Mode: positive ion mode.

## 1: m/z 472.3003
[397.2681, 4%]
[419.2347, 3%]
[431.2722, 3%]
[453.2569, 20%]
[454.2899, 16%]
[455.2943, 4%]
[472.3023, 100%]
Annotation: The ion is C26H43NNaO5+. RT 10.6 min.

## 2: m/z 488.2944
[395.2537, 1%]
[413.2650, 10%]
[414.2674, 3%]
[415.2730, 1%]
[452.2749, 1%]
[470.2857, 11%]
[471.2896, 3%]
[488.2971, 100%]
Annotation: [M+Na]+ of C26H43NO6; probably glycocholic acid, CC(CCC(=O)NCC(=O)O)C1CCC2C3C(O)CC4CC(O)CCC4(C)C3CC(O)C12C or a near isomer. Confidence 0.81. RT 9.8 min.
Chance of each structure for C26H43NO6 [M+Na]+: glycocholic acid, CC(CCC(=O)NCC(=O)O)C1CCC2C3C(O)CC4CC(O)CCC4(C)C3CC(O)C12C: 0.39 | CC(CCC(=O)NCC(=O)O)C1CCC2C3CC(O)C4CC(O)CCC4(C)C3CC(O)C12C: 0.11 | CC(CCC(=O)NCC(=O)O)C1CCC2C3(O)CCC4CC(O)CCC4(C)C3CC(O)C12C: 0.05 | not listed: 0.45
Peak formulas, by exact mass: 488.2971 C26H43NNaO6+ (precursor) | 470.2857 C26H41NNaO5+ loss of H2O | 413.2650 C24H38NaO4+ loss of C2H5NO2 | 395.2537 C24H36NaO3+ loss of C2H7NO3

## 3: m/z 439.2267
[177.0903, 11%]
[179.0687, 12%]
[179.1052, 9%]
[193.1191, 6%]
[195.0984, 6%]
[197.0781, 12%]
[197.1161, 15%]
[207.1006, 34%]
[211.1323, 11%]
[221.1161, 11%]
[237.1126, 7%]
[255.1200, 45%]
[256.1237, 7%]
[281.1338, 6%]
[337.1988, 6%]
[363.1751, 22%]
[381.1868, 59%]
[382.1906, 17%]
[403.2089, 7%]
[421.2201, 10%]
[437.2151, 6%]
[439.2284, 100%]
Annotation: Mass differences fit H2O to 421.2201, 2 H2O to 403.2089. No formula scored well. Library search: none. RT 8.1 min.

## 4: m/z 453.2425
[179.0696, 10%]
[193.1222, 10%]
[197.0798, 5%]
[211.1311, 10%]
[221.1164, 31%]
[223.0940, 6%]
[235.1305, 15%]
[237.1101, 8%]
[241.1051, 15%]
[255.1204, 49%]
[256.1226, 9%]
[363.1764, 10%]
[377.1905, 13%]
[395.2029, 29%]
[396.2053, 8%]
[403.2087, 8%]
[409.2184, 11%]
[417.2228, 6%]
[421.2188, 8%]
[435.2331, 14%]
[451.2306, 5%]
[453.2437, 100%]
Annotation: Mass differences fit H2O to 435.2331, CH4O to 421.2188, 2 H2O to 417.2228. No formula scored well. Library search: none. RT 8.7 min.

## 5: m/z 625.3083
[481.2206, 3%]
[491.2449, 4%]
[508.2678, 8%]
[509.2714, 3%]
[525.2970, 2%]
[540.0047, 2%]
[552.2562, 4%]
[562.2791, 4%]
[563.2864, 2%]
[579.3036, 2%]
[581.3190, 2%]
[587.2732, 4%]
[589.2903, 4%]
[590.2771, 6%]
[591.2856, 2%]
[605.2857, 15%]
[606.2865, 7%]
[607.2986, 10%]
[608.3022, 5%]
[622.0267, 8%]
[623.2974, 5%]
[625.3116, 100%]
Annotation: Mass differences fit H2O to 607.2986, H2O + NH3 to 590.2771, 2 H2O to 589.2903, CH2O2 to 579.3036. Ranked ion formulas (unconfirmed): C41H41N2O4+, score 0.08. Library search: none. RT 3.9 min.

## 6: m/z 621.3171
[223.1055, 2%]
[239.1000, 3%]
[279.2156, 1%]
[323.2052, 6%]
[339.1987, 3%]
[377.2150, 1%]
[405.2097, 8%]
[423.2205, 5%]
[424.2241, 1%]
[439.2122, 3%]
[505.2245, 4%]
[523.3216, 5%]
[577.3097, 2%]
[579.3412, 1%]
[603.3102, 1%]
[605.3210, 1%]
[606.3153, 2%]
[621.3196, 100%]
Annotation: Likely formula C27H46N6O9 ([M+Na]+, ion C27H46N6NaO9+). Confidence 0.79. RT 5.7 min.
Chance of each structure for C27H46N6O9 [M+Na]+: O=C1C=CC(=O)N(O)CCCCCNC(=O)CCC(=O)N(O)CCCCCNC(=O)CCC(=O)N(O)CCCCCN1 (in silico): 0.16 | not listed: 0.84
Peak formulas, by exact mass: 621.3196 C27H46N6NaO9+ (precursor) | 603.3102 C27H44N6NaO8+ loss of H2O

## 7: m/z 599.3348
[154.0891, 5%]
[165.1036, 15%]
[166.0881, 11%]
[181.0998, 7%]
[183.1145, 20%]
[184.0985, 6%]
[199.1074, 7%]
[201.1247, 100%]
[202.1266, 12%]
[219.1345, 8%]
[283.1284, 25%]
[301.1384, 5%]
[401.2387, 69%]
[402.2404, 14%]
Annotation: Likely formula C27H46N6O9 ([M+H]+, ion C27H47N6O9+). Confidence 0.86. RT 5.8 min.
Chance of each structure for C27H46N6O9 [M+H]+: O=C1CCC(=O)N(O)CCCCCNC(=O)CCC(=O)N(O)CCCCCNC(=O)CCC(=O)N(O)CCCC=CN1 (in silico): 0.15 | not listed: 0.85
Peak formulas, by exact mass: 201.1247 C9H17N2O3+ | 199.1074 C9H15N2O3+ | 184.0985 C9H14NO3+ | 183.1145 C9H15N2O2+ | 166.0881 C9H12NO2+ | 165.1036 C9H13N2O+

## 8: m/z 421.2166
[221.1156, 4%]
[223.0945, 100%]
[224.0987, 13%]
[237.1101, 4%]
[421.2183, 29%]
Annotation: [M+Na]+ of C21H34O7; best candidate, uncertain: CCC(CC1CCC(C(C)C(=O)O)O1)OC(=O)C(C)C1CCC(CC(C)=O)O1. Confidence 0.52. RT 9.0 min.
Chance of each structure for C21H34O7 [M+Na]+: CCC(CC1CCC(C(C)C(=O)O)O1)OC(=O)C(C)C1CCC(CC(C)=O)O1: 0.52 | not listed: 0.48
Peak formulas, by exact mass: 421.2183 C21H34NaO7+ (precursor) | 223.0945 C10H16NaO4+

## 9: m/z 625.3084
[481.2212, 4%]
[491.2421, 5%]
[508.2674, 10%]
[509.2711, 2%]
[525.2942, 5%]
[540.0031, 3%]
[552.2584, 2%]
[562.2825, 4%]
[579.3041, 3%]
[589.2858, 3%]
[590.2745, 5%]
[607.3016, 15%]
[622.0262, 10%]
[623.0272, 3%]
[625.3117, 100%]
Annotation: Mass differences fit H2O to 607.3016, H2O + NH3 to 590.2745, CH2O2 to 579.3041. No formula scored well. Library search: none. RT 3.5 min.

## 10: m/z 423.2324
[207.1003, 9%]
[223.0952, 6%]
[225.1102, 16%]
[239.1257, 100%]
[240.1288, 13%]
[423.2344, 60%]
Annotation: [M+Na]+ of C21H36O7; best candidate, uncertain: Bonactin, CCC(O)CC1CCC(C(C)C(=O)OC(C)CC2CCC(C(C)C(=O)O)O2)O1. A better scan would help confirm this. Confidence 0.56. RT 9.7 min.
Chance of each structure for C21H36O7 [M+Na]+: Bonactin, CCC(O)CC1CCC(C(C)C(=O)OC(C)CC2CCC(C(C)C(=O)O)O2)O1: 0.56 | homononactyl nonactate, CCC(CC1CCC(C(C)C(=O)O)O1)OC(=O)C(C)C1CCC(CC(C)O)O1: 0.10 | Feigrisolide C, CCC(O)CC1CCC(O)C(C)C(=O)OC(C)CC2CCC(O2)C(C)C(=O)O1: 0.04 | not listed: 0.30

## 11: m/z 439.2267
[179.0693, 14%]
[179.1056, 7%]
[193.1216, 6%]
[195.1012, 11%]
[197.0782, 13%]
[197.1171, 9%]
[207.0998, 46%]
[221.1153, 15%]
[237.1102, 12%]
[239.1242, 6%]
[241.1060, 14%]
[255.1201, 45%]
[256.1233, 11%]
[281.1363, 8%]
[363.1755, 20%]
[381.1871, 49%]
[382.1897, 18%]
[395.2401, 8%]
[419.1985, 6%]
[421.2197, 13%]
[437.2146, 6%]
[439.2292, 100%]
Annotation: Mass differences fit H2O to 421.2197, CO2 to 395.2401. No formula scored well. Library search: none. RT 8.1 min.

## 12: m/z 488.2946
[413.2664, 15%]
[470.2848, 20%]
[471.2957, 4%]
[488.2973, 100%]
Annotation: [M+Na]+ of C26H43NO6; probably glycocholic acid, CC(CCC(=O)NCC(=O)O)C1CCC2C3C(O)CC4CC(O)CCC4(C)C3CC(O)C12C or a near isomer. Confidence 0.80. RT 10.0 min.
Chance of each structure for C26H43NO6 [M+Na]+: glycocholic acid, CC(CCC(=O)NCC(=O)O)C1CCC2C3C(O)CC4CC(O)CCC4(C)C3CC(O)C12C: 0.38 | CC(CCC(=O)NCC(=O)O)C1CCC2C3CC(O)C4CC(O)CCC4(C)C3CC(O)C12C: 0.11 | CC(CCC(=O)NCC(=O)O)C1CCC2C3(O)CCC4CC(O)CCC4(C)C3CC(O)C12C: 0.05 | not listed: 0.46
Peak formulas, by exact mass: 488.2973 C26H43NNaO6+ (precursor) | 470.2848 C26H41NNaO5+ loss of H2O | 413.2664 C24H38NaO4+ loss of C2H5NO2

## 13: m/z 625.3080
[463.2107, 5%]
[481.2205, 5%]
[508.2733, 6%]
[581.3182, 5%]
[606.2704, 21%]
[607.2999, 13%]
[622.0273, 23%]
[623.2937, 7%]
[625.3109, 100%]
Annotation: Mass differences fit H2O to 607.2999, CO2 to 581.3182. No formula scored well. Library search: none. RT 3.7 min.

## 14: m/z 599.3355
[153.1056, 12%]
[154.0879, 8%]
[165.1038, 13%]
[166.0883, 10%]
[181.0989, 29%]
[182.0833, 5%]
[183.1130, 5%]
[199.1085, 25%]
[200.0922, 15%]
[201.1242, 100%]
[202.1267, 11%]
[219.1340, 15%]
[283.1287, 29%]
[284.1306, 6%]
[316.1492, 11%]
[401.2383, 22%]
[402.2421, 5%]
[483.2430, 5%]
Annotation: Likely formula C27H46N6O9 ([M+H]+, ion C27H47N6O9+). Confidence 0.88. RT 5.6 min.
Chance of each structure for C27H46N6O9 [M+H]+: O=C1CCC(=O)N(O)CCCCCNC(=O)CCC(=O)N(O)CCCCCNC(=O)CCC(=O)N(O)CCCC=CN1 (in silico): 0.15 | not listed: 0.85
Peak formulas, by exact mass: 483.2430 C22H35N4O8+ | 201.1242 C9H17N2O3+ | 199.1085 C9H15N2O3+ | 183.1130 C9H15N2O2+ | 182.0833 C9H12NO3+ | 181.0989 C9H13N2O2+ | 166.0883 C9H12NO2+ | 165.1038 C9H13N2O+ | 154.0879 C8H12NO2+

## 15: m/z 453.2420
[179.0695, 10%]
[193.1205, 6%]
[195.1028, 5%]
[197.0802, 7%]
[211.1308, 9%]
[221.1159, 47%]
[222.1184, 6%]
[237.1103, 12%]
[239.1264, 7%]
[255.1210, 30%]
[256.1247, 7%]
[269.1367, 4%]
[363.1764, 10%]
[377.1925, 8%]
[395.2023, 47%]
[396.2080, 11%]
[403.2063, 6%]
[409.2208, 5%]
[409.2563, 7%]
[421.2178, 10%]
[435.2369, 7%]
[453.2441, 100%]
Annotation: Mass differences fit H2O to 435.2369, CH4O to 421.2178, CO2 to 409.2563. Ranked ion formulas (unconfirmed): C19H37N2O10+, score 0.09. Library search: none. RT 8.7 min.

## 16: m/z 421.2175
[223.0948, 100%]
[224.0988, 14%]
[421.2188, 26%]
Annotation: [M+Na]+ of C21H34O7; best candidate, uncertain: CCC(CC1CCC(C(C)C(=O)O)O1)OC(=O)C(C)C1CCC(CC(C)=O)O1. Confidence 0.52. RT 9.1 min.
Chance of each structure for C21H34O7 [M+Na]+: CCC(CC1CCC(C(C)C(=O)O)O1)OC(=O)C(C)C1CCC(CC(C)=O)O1: 0.52 | not listed: 0.48

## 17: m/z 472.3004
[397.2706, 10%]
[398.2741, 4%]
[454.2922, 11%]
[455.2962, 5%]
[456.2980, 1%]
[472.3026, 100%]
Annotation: [M+Na]+ of C26H43NO5; best candidate, uncertain: glycodeoxycholic acid, CC(CCC(=O)NCC(=O)O)C1CCC2C3CCC4CC(O)CCC4(C)C3CC(O)C12C. Confidence 0.68. RT 10.7 min.
Chance of each structure for C26H43NO5 [M+Na]+: glycodeoxycholic acid, CC(CCC(=O)NCC(=O)O)C1CCC2C3CCC4CC(O)CCC4(C)C3CC(O)C12C: 0.68 | Glycoursodeoxycholic acid, CC(CCC(=O)NCC(=O)O)C1CCC2C3C(O)CC4CC(O)CCC4(C)C3CCC12C: 0.04 | Glycohyodeoxycholic acid, CC(CCC(=O)NCC(=O)O)C1CCC2C3CC(O)C4CC(O)CCC4(C)C3CCC12C: 0.04 | not listed: 0.24
Peak formulas, by exact mass: 472.3026 C26H43NNaO5+ (precursor) | 454.2922 C26H41NNaO4+ loss of H2O | 397.2706 C24H38NaO3+ loss of C2H5NO2

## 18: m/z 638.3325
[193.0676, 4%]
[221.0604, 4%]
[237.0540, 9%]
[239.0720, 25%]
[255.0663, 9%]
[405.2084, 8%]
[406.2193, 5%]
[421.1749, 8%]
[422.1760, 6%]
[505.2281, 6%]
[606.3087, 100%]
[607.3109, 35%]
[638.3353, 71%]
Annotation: Mass differences fit CH4O to 606.3087. Ranked ion formulas (unconfirmed): C36H48NO9+, score 0.10. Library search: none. RT 5.7 min.

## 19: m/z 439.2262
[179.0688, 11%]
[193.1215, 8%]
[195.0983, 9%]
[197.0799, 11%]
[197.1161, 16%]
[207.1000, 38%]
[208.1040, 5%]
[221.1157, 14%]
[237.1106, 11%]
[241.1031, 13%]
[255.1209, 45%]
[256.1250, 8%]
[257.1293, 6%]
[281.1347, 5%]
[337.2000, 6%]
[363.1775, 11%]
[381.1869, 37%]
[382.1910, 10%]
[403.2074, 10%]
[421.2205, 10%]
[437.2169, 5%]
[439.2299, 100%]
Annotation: Mass differences fit H2O to 421.2205, 2 H2O to 403.2074. Ranked ion formulas (unconfirmed): C18H35N2O10+, score 0.11. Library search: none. RT 8.1 min.

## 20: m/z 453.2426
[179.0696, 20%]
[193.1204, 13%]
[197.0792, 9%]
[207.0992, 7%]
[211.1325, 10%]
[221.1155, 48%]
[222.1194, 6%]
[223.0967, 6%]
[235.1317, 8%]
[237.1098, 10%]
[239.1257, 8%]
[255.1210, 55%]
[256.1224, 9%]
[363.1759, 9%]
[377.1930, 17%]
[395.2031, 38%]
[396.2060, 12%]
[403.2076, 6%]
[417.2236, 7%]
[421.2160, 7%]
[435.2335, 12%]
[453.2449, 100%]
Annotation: Mass differences fit H2O to 435.2335, CH4O to 421.2160, 2 H2O to 417.2236. No formula scored well. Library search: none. RT 8.7 min.

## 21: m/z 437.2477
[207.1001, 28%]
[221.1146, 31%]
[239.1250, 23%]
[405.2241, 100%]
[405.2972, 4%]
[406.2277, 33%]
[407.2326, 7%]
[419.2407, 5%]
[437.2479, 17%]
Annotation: Mass differences fit CH4O to 405.2241. Ranked ion formulas (unconfirmed): C19H37N2O9+, score 0.24. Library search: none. RT 10.8 min.

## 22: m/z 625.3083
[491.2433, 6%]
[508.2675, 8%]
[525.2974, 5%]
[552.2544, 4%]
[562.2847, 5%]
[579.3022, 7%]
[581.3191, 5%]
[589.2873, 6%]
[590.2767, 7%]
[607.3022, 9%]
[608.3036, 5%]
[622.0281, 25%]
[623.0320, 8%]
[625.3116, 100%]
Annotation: Mass differences fit H2O to 607.3022, H2O + NH3 to 590.2767, 2 H2O to 589.2873, CH2O2 to 579.3022. No formula scored well. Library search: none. RT 3.6 min.

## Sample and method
Organism: Streptomyces
Instrument: Bruker maXis ESI Quadrupole TOF
Material: agar culture extract
Extract: methanol, solid phase extraction
Medium: YPM agar
Tags: Streptomyces, Insect-associated
